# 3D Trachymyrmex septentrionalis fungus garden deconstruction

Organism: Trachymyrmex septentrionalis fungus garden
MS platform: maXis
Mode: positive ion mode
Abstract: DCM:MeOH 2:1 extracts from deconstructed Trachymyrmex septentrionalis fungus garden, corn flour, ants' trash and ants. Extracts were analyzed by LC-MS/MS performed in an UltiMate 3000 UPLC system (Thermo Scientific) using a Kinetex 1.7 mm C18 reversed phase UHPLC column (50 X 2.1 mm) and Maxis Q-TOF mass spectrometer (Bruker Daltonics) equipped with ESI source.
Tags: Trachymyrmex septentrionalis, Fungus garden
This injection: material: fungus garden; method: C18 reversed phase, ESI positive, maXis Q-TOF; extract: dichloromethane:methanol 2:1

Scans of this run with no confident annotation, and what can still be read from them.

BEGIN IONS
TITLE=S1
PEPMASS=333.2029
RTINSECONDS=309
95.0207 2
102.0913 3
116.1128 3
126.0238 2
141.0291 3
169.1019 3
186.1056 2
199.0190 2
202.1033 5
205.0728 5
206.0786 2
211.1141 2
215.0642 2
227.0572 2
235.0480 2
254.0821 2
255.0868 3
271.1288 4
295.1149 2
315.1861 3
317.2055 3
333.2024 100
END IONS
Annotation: Composition C18H30NaO4+; not identified further. Another ion of the same compound would help confirm this.

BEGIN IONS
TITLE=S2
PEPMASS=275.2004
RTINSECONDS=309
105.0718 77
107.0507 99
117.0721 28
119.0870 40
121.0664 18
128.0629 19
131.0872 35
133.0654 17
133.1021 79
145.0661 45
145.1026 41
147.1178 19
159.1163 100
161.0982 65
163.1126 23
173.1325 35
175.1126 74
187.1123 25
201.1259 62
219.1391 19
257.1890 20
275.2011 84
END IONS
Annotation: Composition C18H27O2+; not identified further.

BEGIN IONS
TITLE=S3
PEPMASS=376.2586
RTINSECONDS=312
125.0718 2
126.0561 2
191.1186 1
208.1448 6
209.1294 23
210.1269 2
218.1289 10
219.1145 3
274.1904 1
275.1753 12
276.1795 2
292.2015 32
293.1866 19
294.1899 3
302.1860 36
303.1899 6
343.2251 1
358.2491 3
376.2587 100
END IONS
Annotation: Likely CC(C)(C)C(=O)Nc1cc(NC(=O)C(C)(C)C)cc(NC(=O)C(C)(C)C)c1 (C21H33N3O3, [M+H]+). Class: Benzene and substituted derivatives.
Peaks:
125.0718: C6H9N2O+
126.0561: C6H8NO2+
208.1448: C11H18N3O+ (loss of C10H16O2)
209.1294: C11H17N2O2+ (loss of C10H17NO)
218.1289: C12H16N3O+ (loss of C9H18O2)
219.1145: C12H15N2O2+ (loss of C9H19NO)
275.1753: C16H23N2O2+ from *c1cc(NC(=O)C(C)(C)C)cc(NC(=O)C(C)(C)C)c1
292.2015: C16H26N3O2+ from *Nc1cc(NC(=O)C(C)(C)C)cc(NC(=O)C(C)(C)C)c1
293.1866: C16H25N2O3+ (loss of C5H9N)
302.1860: C17H24N3O2+ (loss of C4H10O)
358.2491: C21H32N3O2+ (loss of H2O)
376.2587: C21H34N3O3+ (precursor)
Structure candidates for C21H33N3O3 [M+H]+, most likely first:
CC(C)(C)C(=O)Nc1cc(NC(=O)C(C)(C)C)cc(NC(=O)C(C)(C)C)c1: 71%
something else: 29%

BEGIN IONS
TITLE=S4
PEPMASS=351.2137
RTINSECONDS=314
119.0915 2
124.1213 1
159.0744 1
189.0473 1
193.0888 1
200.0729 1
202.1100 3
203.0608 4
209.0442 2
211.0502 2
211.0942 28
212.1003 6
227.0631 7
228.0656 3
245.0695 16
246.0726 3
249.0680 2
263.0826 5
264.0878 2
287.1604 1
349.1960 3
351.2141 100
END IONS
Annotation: A weak lead: FA 18:2;O3, C18H32O5, [M+Na]+.

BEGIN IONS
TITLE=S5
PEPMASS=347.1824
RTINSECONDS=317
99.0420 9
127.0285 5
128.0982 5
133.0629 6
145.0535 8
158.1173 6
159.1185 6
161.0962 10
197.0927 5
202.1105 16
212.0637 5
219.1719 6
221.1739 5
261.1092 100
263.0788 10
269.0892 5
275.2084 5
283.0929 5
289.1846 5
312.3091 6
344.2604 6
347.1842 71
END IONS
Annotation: Tentative composition C18H28NaO5+. Another ion of the same compound would help confirm this.
Peaks:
99.0420: C3H8NaO2+
133.0629: C7H10NaO+
159.1185: C12H15+ (loss of C6H13NaO5)
161.0962: C11H13O+ (loss of C7H15NaO4)
219.1719: C13H24NaO+ (loss of C5H4O4)
261.1092: C13H18NaO4+ (loss of C5H10O)
347.1842: C18H28NaO5+ (precursor)

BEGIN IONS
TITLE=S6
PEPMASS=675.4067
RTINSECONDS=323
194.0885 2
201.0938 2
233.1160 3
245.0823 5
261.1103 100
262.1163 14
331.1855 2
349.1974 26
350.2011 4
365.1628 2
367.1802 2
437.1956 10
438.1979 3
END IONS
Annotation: Tentative composition C36H60NaO10+.
Peaks:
245.0823: C14H13O4+
261.1103: C13H18NaO4+

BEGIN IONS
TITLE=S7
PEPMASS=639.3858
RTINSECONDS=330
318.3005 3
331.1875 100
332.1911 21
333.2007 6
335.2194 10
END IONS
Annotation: Tentative composition C36H56NaO8+. This scan alone may not settle the call.
Peaks:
331.1875: C18H28NaO4+
335.2194: C18H32NaO4+

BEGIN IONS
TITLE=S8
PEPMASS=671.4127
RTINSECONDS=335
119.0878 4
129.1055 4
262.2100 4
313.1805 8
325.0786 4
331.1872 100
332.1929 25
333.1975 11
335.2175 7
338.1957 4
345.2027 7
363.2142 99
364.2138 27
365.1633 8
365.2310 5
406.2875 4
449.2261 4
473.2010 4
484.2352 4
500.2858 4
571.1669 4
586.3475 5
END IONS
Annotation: Tentative composition C37H60NaO9+.
Peaks:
331.1872: C18H28NaO4+
345.2027: C19H30NaO4+
365.2310: C19H34NaO5+

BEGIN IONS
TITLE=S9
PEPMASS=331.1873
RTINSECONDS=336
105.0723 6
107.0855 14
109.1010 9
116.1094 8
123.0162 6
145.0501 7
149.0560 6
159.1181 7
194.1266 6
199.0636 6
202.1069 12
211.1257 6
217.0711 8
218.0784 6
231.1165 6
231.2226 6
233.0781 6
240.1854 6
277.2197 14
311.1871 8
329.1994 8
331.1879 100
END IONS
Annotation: Tentative composition C18H28NaO4+. This scan alone may not settle the call.

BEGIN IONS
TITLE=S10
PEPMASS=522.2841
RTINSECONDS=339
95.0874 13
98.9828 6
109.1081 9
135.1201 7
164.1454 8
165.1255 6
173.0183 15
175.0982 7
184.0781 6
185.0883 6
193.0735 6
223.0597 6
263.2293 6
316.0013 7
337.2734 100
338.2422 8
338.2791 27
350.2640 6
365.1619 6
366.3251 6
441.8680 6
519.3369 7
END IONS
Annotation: Tentative composition C24H45NO9P+. Class: Glycerophospholipids. This scan alone may not settle the call.
Peaks:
175.0982: C8H15O4+
223.0597: C11H11O5+
337.2734: C21H37O3+ (loss of C3H8NO6P)

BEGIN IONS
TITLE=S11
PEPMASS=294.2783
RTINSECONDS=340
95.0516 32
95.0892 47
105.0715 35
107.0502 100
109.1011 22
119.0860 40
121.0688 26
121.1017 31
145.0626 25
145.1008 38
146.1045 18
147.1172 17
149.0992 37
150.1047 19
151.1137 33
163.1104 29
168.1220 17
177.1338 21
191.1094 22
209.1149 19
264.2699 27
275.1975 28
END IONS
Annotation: Tentative composition C19H36NO+.

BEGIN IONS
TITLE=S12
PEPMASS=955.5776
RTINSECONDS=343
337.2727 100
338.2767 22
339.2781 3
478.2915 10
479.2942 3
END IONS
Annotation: Tentative composition C46H89N2O14P2+. Class: Glycerophospholipids.

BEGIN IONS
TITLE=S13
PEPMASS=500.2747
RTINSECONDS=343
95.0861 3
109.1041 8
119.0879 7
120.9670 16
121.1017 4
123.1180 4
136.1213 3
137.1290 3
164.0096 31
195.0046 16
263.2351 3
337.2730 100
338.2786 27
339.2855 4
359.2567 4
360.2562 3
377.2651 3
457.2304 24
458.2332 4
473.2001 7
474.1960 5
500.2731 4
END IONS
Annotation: Likely the lipid LPE 18:2 (C23H44NO7P, [M+Na]+).
Peaks:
164.0096: C2H8NNaO4P+
359.2567: C21H36NaO3+ (loss of C2H8NO4P)
500.2731: C23H44NNaO7P+ (precursor)

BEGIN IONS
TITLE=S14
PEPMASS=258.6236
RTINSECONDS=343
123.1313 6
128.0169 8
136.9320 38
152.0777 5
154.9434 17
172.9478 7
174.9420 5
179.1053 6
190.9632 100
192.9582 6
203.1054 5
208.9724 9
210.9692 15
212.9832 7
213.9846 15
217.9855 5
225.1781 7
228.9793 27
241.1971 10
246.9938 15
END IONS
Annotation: Likely inorganic or metal-containing ion.

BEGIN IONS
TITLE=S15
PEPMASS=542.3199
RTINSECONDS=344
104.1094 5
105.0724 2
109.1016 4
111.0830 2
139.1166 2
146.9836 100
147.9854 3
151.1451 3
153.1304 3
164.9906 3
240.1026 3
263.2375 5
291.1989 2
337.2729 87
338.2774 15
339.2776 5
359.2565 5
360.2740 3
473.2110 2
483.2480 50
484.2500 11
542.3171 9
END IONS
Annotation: C26H50NNaO7P+; most likely C26H50NO7P as [M+Na]+. No structure assigned. Class: Glycerophospholipids.
Peaks:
109.1016: C8H13+
146.9836: C4H4O4P+
263.2375: C18H31O+
359.2565: C21H36NaO3+ (loss of C5H14NO4P)
483.2480: C23H41NaO7P+ (loss of C3H9N)
542.3171: C26H50NNaO7P+ (precursor)

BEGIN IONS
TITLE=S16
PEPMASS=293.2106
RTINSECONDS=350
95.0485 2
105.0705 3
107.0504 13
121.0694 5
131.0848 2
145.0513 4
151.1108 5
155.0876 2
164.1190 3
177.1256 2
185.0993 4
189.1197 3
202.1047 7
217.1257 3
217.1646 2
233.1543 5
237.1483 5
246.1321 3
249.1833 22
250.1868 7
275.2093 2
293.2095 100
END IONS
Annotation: Mass differences fit C4H8 to 237.1483. Small ions: 107.0504 C7H7O+, 105.0705 C8H9+.

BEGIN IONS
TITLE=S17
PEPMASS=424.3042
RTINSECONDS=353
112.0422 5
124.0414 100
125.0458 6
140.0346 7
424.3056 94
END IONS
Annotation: Tentative composition C24H42NO5+. This scan alone may not settle the call. Much of the strong signal is not assigned to this ion.

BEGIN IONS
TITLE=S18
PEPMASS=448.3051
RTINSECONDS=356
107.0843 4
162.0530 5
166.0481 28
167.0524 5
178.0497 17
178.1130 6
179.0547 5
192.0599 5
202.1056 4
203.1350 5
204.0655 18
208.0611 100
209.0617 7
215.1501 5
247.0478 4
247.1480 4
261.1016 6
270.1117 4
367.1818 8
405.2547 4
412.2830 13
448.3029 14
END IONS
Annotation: Tentative composition C26H42NO5+.
Peaks:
178.0497: C9H8NO3+
204.0655: C11H10NO3+
208.0611: C10H10NO4+
448.3029: C26H42NO5+ (precursor)

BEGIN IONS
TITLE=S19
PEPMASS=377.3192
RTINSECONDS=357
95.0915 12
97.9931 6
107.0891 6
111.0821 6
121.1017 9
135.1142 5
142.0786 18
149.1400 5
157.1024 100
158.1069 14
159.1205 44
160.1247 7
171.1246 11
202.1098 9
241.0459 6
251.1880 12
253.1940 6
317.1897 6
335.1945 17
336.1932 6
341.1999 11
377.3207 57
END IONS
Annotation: Tentative composition C28H41+.

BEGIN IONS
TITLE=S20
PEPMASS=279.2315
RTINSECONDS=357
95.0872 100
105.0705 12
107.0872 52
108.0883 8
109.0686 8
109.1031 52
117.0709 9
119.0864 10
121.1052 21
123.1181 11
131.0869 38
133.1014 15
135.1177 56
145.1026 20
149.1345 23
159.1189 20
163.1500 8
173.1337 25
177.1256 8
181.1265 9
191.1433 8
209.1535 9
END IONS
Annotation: Composition C18H31O2+; not identified further. This scan alone may not settle the call. Much of the strong signal is not assigned to this ion.

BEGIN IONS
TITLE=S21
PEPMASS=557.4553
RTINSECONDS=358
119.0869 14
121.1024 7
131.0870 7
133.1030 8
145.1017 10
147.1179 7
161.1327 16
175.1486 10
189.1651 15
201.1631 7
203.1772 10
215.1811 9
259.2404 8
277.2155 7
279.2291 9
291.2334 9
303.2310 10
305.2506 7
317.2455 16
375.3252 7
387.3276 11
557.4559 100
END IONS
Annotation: Tentative composition C36H61O4+. This scan alone may not settle the call.
Peaks:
119.0869: C9H11+
121.1024: C9H13+
131.0870: C10H11+
145.1017: C11H13+
147.1179: C11H15+
161.1327: C12H17+
175.1486: C13H19+
189.1651: C14H21+
201.1631: C15H21+
215.1811: C16H23+
277.2155: C18H29O2+
291.2334: C19H31O2+
303.2310: C20H31O2+
305.2506: C20H33O2+
375.3252: C25H43O2+ (loss of C11H18O2)
387.3276: C26H43O2+ (loss of C10H18O2)
557.4559: C36H61O4+ (precursor)

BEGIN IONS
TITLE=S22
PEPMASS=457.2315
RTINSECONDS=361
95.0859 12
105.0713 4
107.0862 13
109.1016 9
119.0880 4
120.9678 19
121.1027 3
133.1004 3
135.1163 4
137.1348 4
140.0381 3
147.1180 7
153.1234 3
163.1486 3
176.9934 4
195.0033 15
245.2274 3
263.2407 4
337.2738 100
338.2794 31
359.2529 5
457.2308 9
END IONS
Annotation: A weak lead: LPA 18:2, C21H39O7P, [M+Na]+.
Peaks:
95.0859: C7H11+
107.0862: C8H11+
109.1016: C8H13+
135.1163: C10H15+
147.1180: C11H15+
195.0033: C3H9NaO6P+
337.2738: C19H38NaO3+ (loss of C2HO4P)
457.2308: C21H39NaO7P+ (precursor)
